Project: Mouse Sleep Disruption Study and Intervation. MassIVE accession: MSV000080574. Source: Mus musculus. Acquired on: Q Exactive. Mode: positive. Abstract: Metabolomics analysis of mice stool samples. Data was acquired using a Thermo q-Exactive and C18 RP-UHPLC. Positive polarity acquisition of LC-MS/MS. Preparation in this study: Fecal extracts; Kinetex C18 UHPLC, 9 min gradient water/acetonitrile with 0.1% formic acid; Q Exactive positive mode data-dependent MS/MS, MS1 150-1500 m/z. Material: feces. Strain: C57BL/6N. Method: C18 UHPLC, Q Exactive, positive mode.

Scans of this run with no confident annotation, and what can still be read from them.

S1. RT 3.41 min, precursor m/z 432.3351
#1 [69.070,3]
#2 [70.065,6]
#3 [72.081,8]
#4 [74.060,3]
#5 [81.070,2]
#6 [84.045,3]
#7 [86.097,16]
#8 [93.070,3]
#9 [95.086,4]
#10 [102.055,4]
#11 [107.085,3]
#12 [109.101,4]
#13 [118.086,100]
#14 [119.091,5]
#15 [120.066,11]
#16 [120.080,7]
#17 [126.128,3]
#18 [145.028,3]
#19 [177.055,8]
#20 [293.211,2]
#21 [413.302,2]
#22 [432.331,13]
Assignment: By mass alone: 118.086 C5H12NO2+, 86.097 C5H12N+, 72.081 C4H10N+, 70.065 C4H8N+. No formula scored well. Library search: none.

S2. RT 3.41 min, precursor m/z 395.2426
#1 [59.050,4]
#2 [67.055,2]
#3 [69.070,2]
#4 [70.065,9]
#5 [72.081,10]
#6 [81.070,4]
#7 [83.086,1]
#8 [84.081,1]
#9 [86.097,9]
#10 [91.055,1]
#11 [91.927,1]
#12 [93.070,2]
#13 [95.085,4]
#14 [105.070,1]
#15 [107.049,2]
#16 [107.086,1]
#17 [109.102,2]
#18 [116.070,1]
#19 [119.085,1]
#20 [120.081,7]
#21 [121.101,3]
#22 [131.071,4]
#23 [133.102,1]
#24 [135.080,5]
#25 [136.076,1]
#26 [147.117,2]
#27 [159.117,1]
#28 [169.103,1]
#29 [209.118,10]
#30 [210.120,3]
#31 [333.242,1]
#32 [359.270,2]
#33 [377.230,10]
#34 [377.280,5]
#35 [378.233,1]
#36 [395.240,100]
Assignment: By mass alone: 159.117 C12H15+, 147.117 C11H15+, 136.076 C8H10NO+, 133.102 C10H13+, 131.071 C6H11O3+, 121.101 C9H13+, 119.085 C9H11+, 116.070 C5H10NO2+, 109.102 C8H13+, 107.086 C8H11+, 105.070 C8H9+, 95.085 C7H11+, 93.070 C7H9+, 91.055 C7H7+, 86.097 C5H12N+, 84.081 C5H10N+, 83.086 C6H11+, 81.070 C6H9+, 72.081 C4H10N+, 70.065 C4H8N+, 69.070 C5H9+, 67.055 C5H7+, 59.050 C3H7O+. No formula scored well. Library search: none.

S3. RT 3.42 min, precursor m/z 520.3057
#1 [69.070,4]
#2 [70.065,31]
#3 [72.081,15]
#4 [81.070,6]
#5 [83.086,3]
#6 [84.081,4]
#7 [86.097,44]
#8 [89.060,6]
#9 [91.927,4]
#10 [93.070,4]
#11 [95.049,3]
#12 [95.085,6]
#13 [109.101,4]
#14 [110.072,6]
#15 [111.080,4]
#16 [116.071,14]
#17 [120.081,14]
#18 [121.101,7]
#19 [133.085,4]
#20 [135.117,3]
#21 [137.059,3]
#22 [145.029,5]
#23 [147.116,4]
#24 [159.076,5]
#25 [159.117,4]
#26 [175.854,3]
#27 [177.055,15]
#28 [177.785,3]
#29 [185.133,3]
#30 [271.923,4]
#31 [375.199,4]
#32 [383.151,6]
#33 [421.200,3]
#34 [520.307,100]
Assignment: By mass alone: 159.117 C12H15+, 159.076 C6H11N2O3+, 135.117 C10H15+, 121.101 C9H13+, 116.071 C5H10NO2+, 109.101 C8H13+, 95.085 C7H11+, 95.049 C6H7O+, 93.070 C7H9+, 89.060 C4H9O2+, 86.097 C5H12N+, 84.081 C5H10N+, 83.086 C6H11+, 81.070 C6H9+, 72.081 C4H10N+, 70.065 C4H8N+, 69.070 C5H9+. Candidate ion formulas, none certain: C32H42NO5+, score 0.45. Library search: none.

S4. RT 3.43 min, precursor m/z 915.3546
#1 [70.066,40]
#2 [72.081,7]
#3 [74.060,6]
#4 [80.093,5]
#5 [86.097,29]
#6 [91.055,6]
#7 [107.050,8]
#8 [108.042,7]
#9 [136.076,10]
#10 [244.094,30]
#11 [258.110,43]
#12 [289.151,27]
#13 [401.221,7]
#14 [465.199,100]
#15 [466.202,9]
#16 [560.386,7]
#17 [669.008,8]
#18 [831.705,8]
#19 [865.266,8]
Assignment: By mass alone: 136.076 C8H10NO+, 107.050 C7H7O+, 91.055 C7H7+, 86.097 C5H12N+, 74.060 C3H8NO+, 72.081 C4H10N+, 70.066 C4H8N+. No formula scored well. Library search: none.

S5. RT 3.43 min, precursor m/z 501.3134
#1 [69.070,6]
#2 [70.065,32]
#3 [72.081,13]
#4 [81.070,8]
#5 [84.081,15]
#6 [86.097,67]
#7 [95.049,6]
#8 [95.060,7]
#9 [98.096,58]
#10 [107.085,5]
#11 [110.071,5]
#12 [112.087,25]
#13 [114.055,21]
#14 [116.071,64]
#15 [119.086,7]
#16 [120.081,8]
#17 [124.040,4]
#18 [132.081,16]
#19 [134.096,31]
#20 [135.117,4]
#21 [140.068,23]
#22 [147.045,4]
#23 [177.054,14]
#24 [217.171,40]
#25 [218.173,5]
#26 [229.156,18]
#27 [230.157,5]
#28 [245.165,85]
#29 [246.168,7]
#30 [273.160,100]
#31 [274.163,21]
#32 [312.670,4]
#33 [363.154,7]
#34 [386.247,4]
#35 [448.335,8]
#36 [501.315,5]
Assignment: By mass alone: 134.096 C9H12N+, 132.081 C9H10N+, 119.086 C9H11+, 116.071 C5H10NO2+, 114.055 C5H8NO2+, 107.085 C8H11+, 98.096 C6H12N+, 95.060 C5H7N2+, 86.097 C5H12N+, 84.081 C5H10N+, 81.070 C6H9+, 72.081 C4H10N+, 70.065 C4H8N+, 69.070 C5H9+. No formula scored well. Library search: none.

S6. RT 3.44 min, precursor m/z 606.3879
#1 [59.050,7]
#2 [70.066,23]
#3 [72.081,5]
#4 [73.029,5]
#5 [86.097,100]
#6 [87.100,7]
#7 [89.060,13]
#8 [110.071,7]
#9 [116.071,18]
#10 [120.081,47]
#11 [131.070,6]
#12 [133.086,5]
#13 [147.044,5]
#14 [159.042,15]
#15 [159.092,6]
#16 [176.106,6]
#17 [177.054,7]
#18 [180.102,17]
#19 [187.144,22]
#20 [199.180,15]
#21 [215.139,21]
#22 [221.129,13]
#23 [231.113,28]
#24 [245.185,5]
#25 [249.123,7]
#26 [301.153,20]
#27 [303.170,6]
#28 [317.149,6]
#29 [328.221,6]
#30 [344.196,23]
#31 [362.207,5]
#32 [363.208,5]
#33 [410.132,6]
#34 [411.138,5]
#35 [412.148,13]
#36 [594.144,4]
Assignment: Likely formula C31H51N5O7 ([M+H]+, ion C31H52N5O7+). A better scan would help confirm this. (p = 0.89).
Annotated peaks: 59.050 C3H7O+; 70.066 C4H8N+; 72.081 C4H10N+; 73.029 C3H5O2+; 86.097 C5H12N+; 110.071 C5H8N3+; 116.071 C5H10NO2+; 131.070 C6H11O3+; 147.044 C9H7O2+; 159.042 C8H5N3O+•; 159.092 C10H11N2+; 176.106 C11H14NO+; 177.054 C10H9O3+; 180.102 C10H14NO2+; 187.144 C9H19N2O2+; 199.180 C11H23N2O+; 215.139 C10H19N2O3+; 221.129 C12H17N2O2+; 231.113 C13H15N2O2+; 249.123 C13H17N2O3+; 303.170 C17H23N2O3+; 317.149 C17H21N2O4+; 328.221 C11H30N5O6+; 344.196 C19H26N3O3+; 362.207 C19H28N3O4+

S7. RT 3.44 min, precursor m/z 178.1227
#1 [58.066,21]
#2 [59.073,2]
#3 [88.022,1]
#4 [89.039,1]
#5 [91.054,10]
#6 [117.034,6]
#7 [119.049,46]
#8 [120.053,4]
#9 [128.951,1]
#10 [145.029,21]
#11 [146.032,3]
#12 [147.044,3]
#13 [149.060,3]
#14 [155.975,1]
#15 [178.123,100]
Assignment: Likely formula C11H16NO ([M]+, ion C11H16NO+). A better scan would help confirm this. (p = 0.77).
Candidates for C11H16NO [M]+, with the chance of each: (3-formylphenyl)methyl-trimethylazanium, C[N+](C)(C)Cc1cccc(C=O)c1 (23%); trimethyl(phenacyl)azanium, C[N+](C)(C)CC(=O)c1ccccc1 (13%); (2-formylphenyl)methyl-trimethylazanium, C[N+](C)(C)Cc1ccccc1C=O (8%); (4-formylphenyl)methyl-trimethylazanium, C[N+](C)(C)Cc1ccc(C=O)cc1 (3%); none of these (53%)
Annotated peaks: 58.066 C3H8N+; 91.054 C7H7+; 119.049 C8H7O+; 178.123 C11H16NO+ precursor

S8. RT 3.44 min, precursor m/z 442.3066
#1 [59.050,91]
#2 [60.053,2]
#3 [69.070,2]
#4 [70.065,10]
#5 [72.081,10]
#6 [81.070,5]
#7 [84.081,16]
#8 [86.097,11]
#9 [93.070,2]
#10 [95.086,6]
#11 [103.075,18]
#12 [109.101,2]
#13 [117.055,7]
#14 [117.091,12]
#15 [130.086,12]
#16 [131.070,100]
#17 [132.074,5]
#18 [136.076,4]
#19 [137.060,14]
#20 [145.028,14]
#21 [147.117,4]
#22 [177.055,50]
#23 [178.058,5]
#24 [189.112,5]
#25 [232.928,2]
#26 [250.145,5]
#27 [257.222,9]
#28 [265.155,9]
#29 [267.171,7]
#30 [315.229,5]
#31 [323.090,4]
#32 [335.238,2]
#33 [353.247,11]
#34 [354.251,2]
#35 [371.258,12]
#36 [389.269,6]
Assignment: By mass alone: 130.086 C6H12NO2+, 117.055 C5H9O3+, 95.086 C7H11+, 86.097 C5H12N+, 84.081 C5H10N+, 81.070 C6H9+, 72.081 C4H10N+, 70.065 C4H8N+, 59.050 C3H7O+. Candidate ion formulas, none certain: C26H40N3O3+, score 0.36; C24H45NO4P+, score 0.11. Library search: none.

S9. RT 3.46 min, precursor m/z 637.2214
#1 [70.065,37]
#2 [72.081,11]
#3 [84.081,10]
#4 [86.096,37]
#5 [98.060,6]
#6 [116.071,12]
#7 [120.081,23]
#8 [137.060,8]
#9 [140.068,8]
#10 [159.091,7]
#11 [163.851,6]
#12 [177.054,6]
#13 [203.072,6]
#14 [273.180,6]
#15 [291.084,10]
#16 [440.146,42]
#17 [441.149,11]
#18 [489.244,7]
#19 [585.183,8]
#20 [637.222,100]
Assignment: By mass alone: 159.091 C10H11N2+, 116.071 C5H10NO2+, 86.096 C5H12N+, 84.081 C5H10N+, 72.081 C4H10N+, 70.065 C4H8N+. No formula scored well. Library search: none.

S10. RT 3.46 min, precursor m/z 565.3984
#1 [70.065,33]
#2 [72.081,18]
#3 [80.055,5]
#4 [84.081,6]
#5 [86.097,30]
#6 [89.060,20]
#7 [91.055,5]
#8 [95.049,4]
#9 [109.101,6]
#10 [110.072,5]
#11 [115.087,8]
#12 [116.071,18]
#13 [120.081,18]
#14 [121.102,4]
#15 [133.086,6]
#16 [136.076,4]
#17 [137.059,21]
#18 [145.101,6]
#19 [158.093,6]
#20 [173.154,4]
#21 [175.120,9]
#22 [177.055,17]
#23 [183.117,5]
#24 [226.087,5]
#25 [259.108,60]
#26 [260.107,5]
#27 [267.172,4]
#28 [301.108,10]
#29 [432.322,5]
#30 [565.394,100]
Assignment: Tentatively Arg-CA, CC(CCC(=O)NC(CCCNC(=N)N)C(=O)O)C1CCC2C3C(O)CC4CC(O)CCC4(C)C3CC(O)C12C or a related isomer (C30H52N4O6, [M+H]+). Likely class: Steroids and steroid derivatives. A better scan would help confirm this. (p = 0.57).
Annotated peaks: 70.065 C4H8N+; 72.081 C4H10N+; 84.081 C5H10N+; 86.097 C5H12N+; 91.055 C7H7+; 95.049 C6H7O+; 109.101 C8H13+; 110.072 C5H8N3+; 115.087 C5H11N2O+; 116.071 C5H10NO2+; 121.102 C9H13+; 136.076 C8H10NO+; 137.059 C8H9O2+; 145.101 C11H13+; 158.093 C6H12N3O2+; 173.154 C10H21O2+; 175.120 C6H15N4O2+; 177.055 C10H9O3+; 183.117 C14H15+; 226.087 C14H12NO2+; 259.108 C14H15N2O3+; 260.107 C18H14NO+; 432.322 C25H42N3O3+; 565.394 C30H53N4O6+ precursor

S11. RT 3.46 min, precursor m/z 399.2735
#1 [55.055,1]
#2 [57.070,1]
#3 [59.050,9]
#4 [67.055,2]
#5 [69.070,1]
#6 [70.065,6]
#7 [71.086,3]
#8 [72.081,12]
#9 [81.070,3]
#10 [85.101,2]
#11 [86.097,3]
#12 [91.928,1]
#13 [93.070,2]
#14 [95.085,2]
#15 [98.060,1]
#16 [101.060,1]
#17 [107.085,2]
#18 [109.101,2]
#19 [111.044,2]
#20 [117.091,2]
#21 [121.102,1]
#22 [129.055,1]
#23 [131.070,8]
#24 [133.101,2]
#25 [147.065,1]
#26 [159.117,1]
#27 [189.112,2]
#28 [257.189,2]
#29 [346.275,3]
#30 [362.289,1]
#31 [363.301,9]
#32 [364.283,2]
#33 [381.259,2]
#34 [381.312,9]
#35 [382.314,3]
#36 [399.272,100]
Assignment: By mass alone: 159.117 C12H15+, 133.101 C10H13+, 131.070 C6H11O3+, 121.102 C9H13+, 111.044 C6H7O2+, 109.101 C8H13+, 107.085 C8H11+, 101.060 C5H9O2+, 95.085 C7H11+, 93.070 C7H9+, 86.097 C5H12N+, 85.101 C6H13+, 81.070 C6H9+, 72.081 C4H10N+, 71.086 C5H11+, 70.065 C4H8N+, 69.070 C5H9+, 67.055 C5H7+, 59.050 C3H7O+, 57.070 C4H9+, 55.055 C4H7+. No formula scored well. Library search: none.

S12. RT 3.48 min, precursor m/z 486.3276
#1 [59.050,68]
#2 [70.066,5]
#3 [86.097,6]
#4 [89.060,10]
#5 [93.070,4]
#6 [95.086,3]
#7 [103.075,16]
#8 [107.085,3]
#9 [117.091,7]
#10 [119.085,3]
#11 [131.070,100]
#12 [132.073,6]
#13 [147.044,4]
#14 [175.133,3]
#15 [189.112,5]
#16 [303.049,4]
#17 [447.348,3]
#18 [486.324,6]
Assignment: By mass alone: 89.060 C4H9O2+, 86.097 C5H12N+, 70.066 C4H8N+, 59.050 C3H7O+. Candidate ion formulas, none certain: C22H48NO10+, score 0.35. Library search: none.

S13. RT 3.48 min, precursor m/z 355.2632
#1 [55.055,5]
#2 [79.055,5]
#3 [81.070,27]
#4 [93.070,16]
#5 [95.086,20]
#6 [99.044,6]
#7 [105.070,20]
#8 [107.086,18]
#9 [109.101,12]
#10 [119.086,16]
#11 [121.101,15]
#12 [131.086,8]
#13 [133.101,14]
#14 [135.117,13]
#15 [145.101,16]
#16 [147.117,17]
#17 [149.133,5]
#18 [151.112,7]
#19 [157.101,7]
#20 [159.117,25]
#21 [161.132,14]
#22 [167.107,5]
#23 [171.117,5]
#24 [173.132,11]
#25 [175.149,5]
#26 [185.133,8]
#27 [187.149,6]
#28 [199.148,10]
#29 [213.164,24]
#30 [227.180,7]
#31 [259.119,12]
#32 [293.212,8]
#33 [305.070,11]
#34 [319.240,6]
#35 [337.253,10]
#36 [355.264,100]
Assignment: Losses from the precursor: H2O to 337.253. By mass alone: 173.132 C13H17+, 171.117 C13H15+, 161.132 C12H17+, 159.117 C12H15+, 157.101 C12H13+, 151.112 C10H15O+, 149.133 C11H17+, 147.117 C11H15+, 145.101 C11H13+, 135.117 C10H15+, 133.101 C10H13+, 131.086 C10H11+, 121.101 C9H13+, 119.086 C9H11+, 109.101 C8H13+, 107.086 C8H11+, 105.070 C8H9+, 99.044 C5H7O2+, 95.086 C7H11+, 93.070 C7H9+, 81.070 C6H9+, 79.055 C6H7+, 55.055 C4H7+. No formula scored well. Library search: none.

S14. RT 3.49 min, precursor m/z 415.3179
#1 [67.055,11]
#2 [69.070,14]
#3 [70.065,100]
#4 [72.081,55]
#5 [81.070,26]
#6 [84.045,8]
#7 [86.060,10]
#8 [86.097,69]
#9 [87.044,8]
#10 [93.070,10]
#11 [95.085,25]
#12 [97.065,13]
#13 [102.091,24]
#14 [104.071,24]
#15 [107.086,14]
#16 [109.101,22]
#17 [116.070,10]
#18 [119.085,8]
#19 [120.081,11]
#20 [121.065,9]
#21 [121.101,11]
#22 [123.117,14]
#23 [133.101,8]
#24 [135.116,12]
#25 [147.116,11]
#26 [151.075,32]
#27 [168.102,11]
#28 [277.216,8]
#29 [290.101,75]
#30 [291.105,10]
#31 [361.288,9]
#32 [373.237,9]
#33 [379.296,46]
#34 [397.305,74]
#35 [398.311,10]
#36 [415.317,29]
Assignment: Tentative composition C22H43N2O5+. This ion alone may not settle the call. (p = 0.74).
Annotated peaks: 67.055 C5H7+; 69.070 C5H9+; 70.065 C4H8N+; 72.081 C4H10N+; 81.070 C6H9+; 84.045 C4H6NO+; 86.060 C4H8NO+; 86.097 C5H12N+; 87.044 C4H7O2+; 93.070 C7H9+; 95.085 C7H11+; 97.065 C6H9O+; 102.091 C5H12NO+; 104.071 C4H10NO2+; 107.086 C8H11+; 109.101 C8H13+; 116.070 C5H10NO2+; 119.085 C9H11+; 121.065 C8H9O+; 121.101 C9H13+; 123.117 C9H15+; 133.101 C10H13+; 135.116 C10H15+; 147.116 C11H15+; 151.075 C9H11O2+; 168.102 C9H14NO2+; 379.296 C22H39N2O3+; 397.305 C22H41N2O4+; 415.317 C22H43N2O5+ precursor

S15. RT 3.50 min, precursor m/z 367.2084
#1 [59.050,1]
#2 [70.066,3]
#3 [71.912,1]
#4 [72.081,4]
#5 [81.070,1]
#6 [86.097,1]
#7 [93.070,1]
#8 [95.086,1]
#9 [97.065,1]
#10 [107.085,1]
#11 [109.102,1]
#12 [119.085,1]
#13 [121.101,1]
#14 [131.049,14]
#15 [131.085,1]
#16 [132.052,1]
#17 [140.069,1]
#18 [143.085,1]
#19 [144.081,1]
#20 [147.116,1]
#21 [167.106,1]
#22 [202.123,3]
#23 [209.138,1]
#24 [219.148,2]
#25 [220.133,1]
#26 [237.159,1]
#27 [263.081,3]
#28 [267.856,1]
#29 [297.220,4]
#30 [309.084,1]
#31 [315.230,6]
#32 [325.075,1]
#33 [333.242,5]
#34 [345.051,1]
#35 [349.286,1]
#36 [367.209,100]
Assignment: By mass alone: 147.116 C11H15+, 144.081 C10H10N+, 131.085 C10H11+, 121.101 C9H13+, 119.085 C9H11+, 109.102 C8H13+, 107.085 C8H11+, 95.086 C7H11+, 93.070 C7H9+, 86.097 C5H12N+, 81.070 C6H9+, 72.081 C4H10N+, 70.066 C4H8N+, 59.050 C3H7O+. No formula scored well. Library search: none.
